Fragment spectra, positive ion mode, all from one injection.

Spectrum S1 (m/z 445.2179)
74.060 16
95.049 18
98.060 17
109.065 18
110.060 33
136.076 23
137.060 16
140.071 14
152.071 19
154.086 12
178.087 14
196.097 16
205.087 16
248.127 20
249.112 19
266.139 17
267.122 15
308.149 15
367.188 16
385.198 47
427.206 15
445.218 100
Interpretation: Formula candidates: C20H33N2O9+ 0.89. Top candidate: [M+H]+ of C20H32N2O9. If C20H33N2O9+: fragments: 427.206 C20H31N2O8+, 385.198 C18H29N2O7+, 367.188 C18H27N2O6+, 308.149 C16H22NO5+, 267.122 C14H19O5+, 266.139 C14H20NO4+, 249.112 C14H17O4+, 205.087 C12H13O3+, 196.097 C10H14NO3+, 178.087 C10H12NO2+, 154.086 C8H12NO2+, 152.071 C8H10NO2+, 140.071 C7H10NO2+, 137.060 C8H9O2+, 136.076 C8H10NO+, 110.060 C6H8NO+, 109.065 C7H9O+, 98.060 C5H8NO+, 95.049 C6H7O+, 74.060 C3H8NO+. Precursor loses C2H4O2 to 385.198. RT 163 s.

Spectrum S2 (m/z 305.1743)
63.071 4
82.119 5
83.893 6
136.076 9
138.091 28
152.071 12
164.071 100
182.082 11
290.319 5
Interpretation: Best ion formula, uncertain: C18H25O4+. This spectrum alone may not be enough to confirm it. Much of the strong signal is not assigned to this ion. RT 186 s.

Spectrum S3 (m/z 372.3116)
60.081 10 C3H10N+
66.033 4 C4H4N+
75.884 4
85.029 100 C4H5O2+
171.831 6
186.166 6
354.352 6
372.311 35 C21H42NO4+ precursor
Interpretation: Best ion formula, uncertain: C21H42NO4+. Class: Fatty Acyls. RT 362 s.

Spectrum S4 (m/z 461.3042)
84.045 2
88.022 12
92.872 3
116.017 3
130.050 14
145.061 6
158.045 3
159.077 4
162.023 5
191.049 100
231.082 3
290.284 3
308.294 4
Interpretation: Formula candidates: C23H45N2O5S+ 0.37. Small ions: 145.061 C5H9N2O3+, 130.050 C5H8NO3+. RT 367 s.

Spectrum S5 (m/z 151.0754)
58.970 2
67.055 10 C5H7+ loss of C4H4O2
95.086 21 C7H11+ loss of C2O2
105.070 3 C8H9+ loss of CH2O2
123.081 27 C8H11O+ loss of CO
151.076 100 C9H11O2+ precursor
Interpretation: Likely formula C9H10O2 ([M+H]+, ion C9H11O2+). RT 451 s.
Possible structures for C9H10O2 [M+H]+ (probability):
  2-Ethyl-4-(2-furanyl)-2-propenal, CCC(C=O)=Cc1ccco1 (0.12)
  2-methyl-3-(3-methylfuran-2-yl)prop-2-enal, CC(C=O)=Cc1occc1C (0.06)
  none of these (0.82)

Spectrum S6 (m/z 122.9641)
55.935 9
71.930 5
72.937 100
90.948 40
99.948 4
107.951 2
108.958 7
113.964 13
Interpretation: Likely inorganic or metal-containing ion. RT 723 s.

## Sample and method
Source: Mus musculus
MS platform: Q Exactive
Study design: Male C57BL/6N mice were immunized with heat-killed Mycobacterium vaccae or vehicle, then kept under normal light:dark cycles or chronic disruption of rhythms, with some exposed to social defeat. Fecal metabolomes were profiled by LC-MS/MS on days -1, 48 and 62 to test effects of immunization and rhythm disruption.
Sample: latitude and longitude as deposited: 40.10 N, 107.25 W; time: day 62; material: feces; strain: C57BL/6N; social defeat: SD; method: C18 reverse phase, positive mode, Q Exactive; treatment: vehicle (borate-buffered saline); setting: chronic disruption of rhythms
Title: ONR Primary - Stool
Tags: GNPS, stool, sleep, metabolomics
Accession: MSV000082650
